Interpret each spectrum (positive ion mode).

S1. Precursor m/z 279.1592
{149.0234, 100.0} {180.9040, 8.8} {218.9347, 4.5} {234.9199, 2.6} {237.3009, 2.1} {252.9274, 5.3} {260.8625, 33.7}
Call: C16H23O4+; most likely C16H22O4 as [M+H]+. No structure assigned. Class: Benzene and substituted derivatives. It comes off at 232 s.
Peak assignments: 149.0234: C8H5O3+ (C8H18O lost)
Chance of each structure for C16H22O4 [M+H]+: Dibutyl phthalate, CCCCOC(=O)c1ccccc1C(=O)OCCCC: 0.30 | MEHP, CCCCC(CC)COC(=O)c1ccccc1C(=O)O: 0.11 | Diisobutyl phthalate, CC(C)COC(=O)c1ccccc1C(=O)OCC(C)C: 0.10 | Octyl hydrogen phthalate, CCCCCCCCOC(=O)c1ccccc1C(=O)O: 0.06 | none of these: 0.43

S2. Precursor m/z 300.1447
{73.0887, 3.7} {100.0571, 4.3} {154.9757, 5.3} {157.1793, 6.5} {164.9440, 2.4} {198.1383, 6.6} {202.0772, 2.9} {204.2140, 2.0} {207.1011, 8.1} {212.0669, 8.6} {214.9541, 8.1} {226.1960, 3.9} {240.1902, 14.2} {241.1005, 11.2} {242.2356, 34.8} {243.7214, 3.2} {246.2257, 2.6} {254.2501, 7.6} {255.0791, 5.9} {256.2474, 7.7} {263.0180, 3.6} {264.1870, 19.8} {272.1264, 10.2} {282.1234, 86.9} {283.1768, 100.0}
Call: Best ion formula, uncertain: C14H22NO6+. This scan alone may not settle the call. Some main peaks are unassigned, so the spectrum may be mixed. It comes off at 235 s.

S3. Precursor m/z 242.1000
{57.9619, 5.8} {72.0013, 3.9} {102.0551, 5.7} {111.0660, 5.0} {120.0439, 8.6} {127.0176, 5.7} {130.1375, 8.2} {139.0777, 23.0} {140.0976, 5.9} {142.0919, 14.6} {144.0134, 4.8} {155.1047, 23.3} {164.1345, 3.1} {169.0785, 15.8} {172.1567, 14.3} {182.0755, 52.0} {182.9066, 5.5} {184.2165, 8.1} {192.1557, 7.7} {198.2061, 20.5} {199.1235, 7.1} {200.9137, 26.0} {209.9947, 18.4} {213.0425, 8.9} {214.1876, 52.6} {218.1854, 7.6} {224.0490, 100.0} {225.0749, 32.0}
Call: Mass differences fit NH3 to 225.0749. By mass alone: 102.0551 C4H8NO2+. No formula scored well. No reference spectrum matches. It comes off at 237 s.

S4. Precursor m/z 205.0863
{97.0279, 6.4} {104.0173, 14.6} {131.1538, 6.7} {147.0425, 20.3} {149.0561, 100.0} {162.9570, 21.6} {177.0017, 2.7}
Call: Best ion formula, uncertain: C12H13O3+. This scan alone may not settle the call. Some main peaks are unassigned, so the spectrum may be mixed. It comes off at 240 s.

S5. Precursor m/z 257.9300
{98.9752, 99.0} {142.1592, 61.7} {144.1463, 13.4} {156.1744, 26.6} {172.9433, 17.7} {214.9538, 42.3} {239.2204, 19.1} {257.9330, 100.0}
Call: No formula scored well. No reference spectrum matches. It comes off at 241 s.

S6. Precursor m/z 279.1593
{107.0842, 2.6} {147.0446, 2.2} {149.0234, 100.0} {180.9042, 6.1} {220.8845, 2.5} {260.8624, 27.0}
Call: C16H23O4+; most likely C16H22O4 as [M+H]+. No structure assigned. Class: Benzene and substituted derivatives. It comes off at 245 s.
Peak assignments: 149.0234: C8H5O3+ (C8H18O lost)
Chance of each structure for C16H22O4 [M+H]+: Dibutyl phthalate, CCCCOC(=O)c1ccccc1C(=O)OCCCC: 0.30 | MEHP, CCCCC(CC)COC(=O)c1ccccc1C(=O)O: 0.11 | Diisobutyl phthalate, CC(C)COC(=O)c1ccccc1C(=O)OCC(C)C: 0.10 | Octyl hydrogen phthalate, CCCCCCCCOC(=O)c1ccccc1C(=O)O: 0.06 | none of these: 0.43

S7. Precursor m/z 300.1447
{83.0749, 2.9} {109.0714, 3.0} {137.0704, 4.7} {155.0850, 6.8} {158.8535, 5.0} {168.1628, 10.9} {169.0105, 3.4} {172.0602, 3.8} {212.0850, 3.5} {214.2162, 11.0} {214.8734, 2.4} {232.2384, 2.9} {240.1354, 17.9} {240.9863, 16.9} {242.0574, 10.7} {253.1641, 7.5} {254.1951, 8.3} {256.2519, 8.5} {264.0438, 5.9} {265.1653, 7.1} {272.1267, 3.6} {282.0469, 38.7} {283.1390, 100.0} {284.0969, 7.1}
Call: Best ion formula, uncertain: C14H22NO6+. This scan alone may not settle the call. It comes off at 248 s.

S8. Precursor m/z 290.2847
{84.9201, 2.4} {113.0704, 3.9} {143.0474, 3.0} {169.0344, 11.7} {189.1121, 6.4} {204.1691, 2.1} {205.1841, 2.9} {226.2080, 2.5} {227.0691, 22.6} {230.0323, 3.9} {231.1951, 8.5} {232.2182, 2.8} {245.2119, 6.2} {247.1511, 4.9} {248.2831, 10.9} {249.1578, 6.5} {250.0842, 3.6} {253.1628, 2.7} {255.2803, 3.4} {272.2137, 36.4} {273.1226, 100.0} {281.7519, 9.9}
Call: Best ion formula, uncertain: C20H36N+. This scan alone may not settle the call. Some main peaks are unassigned, so the spectrum may be mixed. It comes off at 250 s.

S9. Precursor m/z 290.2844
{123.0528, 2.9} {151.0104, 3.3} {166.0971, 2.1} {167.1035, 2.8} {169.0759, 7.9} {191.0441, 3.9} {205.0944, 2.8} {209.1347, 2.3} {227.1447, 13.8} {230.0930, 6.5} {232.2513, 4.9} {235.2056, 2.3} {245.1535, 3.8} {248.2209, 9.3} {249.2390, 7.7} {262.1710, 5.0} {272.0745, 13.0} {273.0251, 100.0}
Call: Best ion formula, uncertain: C20H36N+. This scan alone may not settle the call. Some main peaks are unassigned, so the spectrum may be mixed. It comes off at 262 s.

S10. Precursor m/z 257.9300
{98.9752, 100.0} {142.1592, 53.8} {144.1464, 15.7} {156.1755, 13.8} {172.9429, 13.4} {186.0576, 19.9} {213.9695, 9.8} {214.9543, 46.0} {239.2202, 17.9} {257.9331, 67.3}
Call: No formula scored well. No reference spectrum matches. It comes off at 267 s.

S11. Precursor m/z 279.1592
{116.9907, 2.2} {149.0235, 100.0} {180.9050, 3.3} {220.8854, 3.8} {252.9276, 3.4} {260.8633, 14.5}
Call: C16H23O4+; most likely C16H22O4 as [M+H]+. No structure assigned. Class: Benzene and substituted derivatives. It comes off at 270 s.
Peak assignments: 149.0235: C8H5O3+ (C8H18O lost)
Chance of each structure for C16H22O4 [M+H]+: Dibutyl phthalate, CCCCOC(=O)c1ccccc1C(=O)OCCCC: 0.30 | MEHP, CCCCC(CC)COC(=O)c1ccccc1C(=O)O: 0.11 | Diisobutyl phthalate, CC(C)COC(=O)c1ccccc1C(=O)OCC(C)C: 0.10 | Octyl hydrogen phthalate, CCCCCCCCOC(=O)c1ccccc1C(=O)O: 0.06 | none of these: 0.43

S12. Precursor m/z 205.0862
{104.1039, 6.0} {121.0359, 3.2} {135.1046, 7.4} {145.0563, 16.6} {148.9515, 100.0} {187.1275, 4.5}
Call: Best ion formula, uncertain: C12H13O3+. This scan alone may not settle the call. Some main peaks are unassigned, so the spectrum may be mixed. It comes off at 278 s.

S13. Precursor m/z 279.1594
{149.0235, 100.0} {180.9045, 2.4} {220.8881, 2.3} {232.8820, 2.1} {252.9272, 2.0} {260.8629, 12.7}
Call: C16H23O4+; most likely C16H22O4 as [M+H]+. No structure assigned. Class: Benzene and substituted derivatives. It comes off at 283 s.
Peak assignments: 149.0235: C8H5O3+ (C8H18O lost)
Chance of each structure for C16H22O4 [M+H]+: Dibutyl phthalate, CCCCOC(=O)c1ccccc1C(=O)OCCCC: 0.30 | MEHP, CCCCC(CC)COC(=O)c1ccccc1C(=O)O: 0.11 | Diisobutyl phthalate, CC(C)COC(=O)c1ccccc1C(=O)OCC(C)C: 0.10 | Octyl hydrogen phthalate, CCCCCCCCOC(=O)c1ccccc1C(=O)O: 0.06 | none of these: 0.43

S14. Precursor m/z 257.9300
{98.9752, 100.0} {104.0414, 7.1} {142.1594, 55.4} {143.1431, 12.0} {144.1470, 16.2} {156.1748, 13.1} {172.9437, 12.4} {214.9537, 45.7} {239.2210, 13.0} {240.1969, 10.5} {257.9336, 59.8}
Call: No formula scored well. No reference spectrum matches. It comes off at 292 s.

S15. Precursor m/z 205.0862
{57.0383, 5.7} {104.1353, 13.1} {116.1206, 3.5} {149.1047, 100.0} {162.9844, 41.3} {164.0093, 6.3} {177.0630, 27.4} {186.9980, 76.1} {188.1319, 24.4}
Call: Best ion formula, uncertain: C12H13O3+. This scan alone may not settle the call. Some main peaks are unassigned, so the spectrum may be mixed. It comes off at 303 s.

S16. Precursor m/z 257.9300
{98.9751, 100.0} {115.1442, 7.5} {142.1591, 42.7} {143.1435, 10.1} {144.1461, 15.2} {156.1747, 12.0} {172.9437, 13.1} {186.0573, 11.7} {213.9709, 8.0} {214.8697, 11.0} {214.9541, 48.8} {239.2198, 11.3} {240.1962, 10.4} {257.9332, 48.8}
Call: No formula scored well. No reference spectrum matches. It comes off at 306 s.

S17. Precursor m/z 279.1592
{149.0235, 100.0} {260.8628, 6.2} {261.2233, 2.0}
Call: C16H23O4+; most likely C16H22O4 as [M+H]+. No structure assigned. Class: Benzene and substituted derivatives. This scan alone may not settle the call. It comes off at 308 s.
Peak assignments: 149.0235: C8H5O3+ (C8H18O lost)
Chance of each structure for C16H22O4 [M+H]+: Dibutyl phthalate, CCCCOC(=O)c1ccccc1C(=O)OCCCC: 0.30 | Diisobutyl phthalate, CC(C)COC(=O)c1ccccc1C(=O)OCC(C)C: 0.07 | MEHP, CCCCC(CC)COC(=O)c1ccccc1C(=O)O: 0.04 | Octyl hydrogen phthalate, CCCCCCCCOC(=O)c1ccccc1C(=O)O: 0.04 | none of these: 0.55

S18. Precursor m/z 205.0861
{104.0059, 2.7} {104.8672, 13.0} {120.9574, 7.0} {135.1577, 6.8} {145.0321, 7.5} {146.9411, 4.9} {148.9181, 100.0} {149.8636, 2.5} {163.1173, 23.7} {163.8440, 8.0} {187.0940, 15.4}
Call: Best ion formula, uncertain: C12H13O3+. This scan alone may not settle the call. Some main peaks are unassigned, so the spectrum may be mixed. It comes off at 328 s.

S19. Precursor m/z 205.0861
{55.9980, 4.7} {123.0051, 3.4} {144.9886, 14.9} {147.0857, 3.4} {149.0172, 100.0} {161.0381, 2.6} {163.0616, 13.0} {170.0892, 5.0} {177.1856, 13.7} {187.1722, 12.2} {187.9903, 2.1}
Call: Best ion formula, uncertain: C12H13O3+. This scan alone may not settle the call. Some main peaks are unassigned, so the spectrum may be mixed. It comes off at 340 s.

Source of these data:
Mass spectrometer: LTQ Velos ETD
Run type: blank
Method: LC-MS/MS lipidomics, positive mode
Study: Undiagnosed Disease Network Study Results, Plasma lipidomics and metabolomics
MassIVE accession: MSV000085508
